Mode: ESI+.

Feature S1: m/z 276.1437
86.095 <176> <C5H12N+>
87.032 <145>
88.039 <73> <C3H6NO2+>
97.028 <38>
98.097 <100> <C6H12N+>
99.044 <64> <C5H7O2+>
110.975 <180>
112.039 <155> <C5H6NO2+>
115.062 <49>
116.108 <39>
126.057 <59> <C6H8NO2+>
127.040 <109> <C6H7O3+>
128.107 <189> <C7H14NO+>
132.102 <86> <C6H14NO2+>
138.055 <38>
138.968 <115>
140.109 <63>
143.055 <88>
144.064 <39>
145.046 <41>
149.068 <47>
156.979 <290>
161.068 <266>
164.106 <94> <C10H14NO+>
168.102 <77> <C9H14NO2+>
170.118 <124> <C9H16NO2+>
174.992 <104>
194.119 <48> <C11H16NO2+>
212.128 <503> <C11H18NO3+>
213.133 <49>
216.122 <50> <C10H18NO4+>
230.138 <999> <C11H20NO4+>
231.140 <117>
240.123 <68> <C12H18NO4+>
258.132 <306> <C12H20NO5+>
276.141 <145> <precursor>
Ion formula probably C12H22NO6+. It comes off at 0.4 min.

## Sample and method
Sample origin: Homo sapiens
Acquired on: maXis
Treatment: before probiotic supplement
Clinical group: pregnant
Method: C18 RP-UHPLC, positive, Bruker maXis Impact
Material: rectal swab
Data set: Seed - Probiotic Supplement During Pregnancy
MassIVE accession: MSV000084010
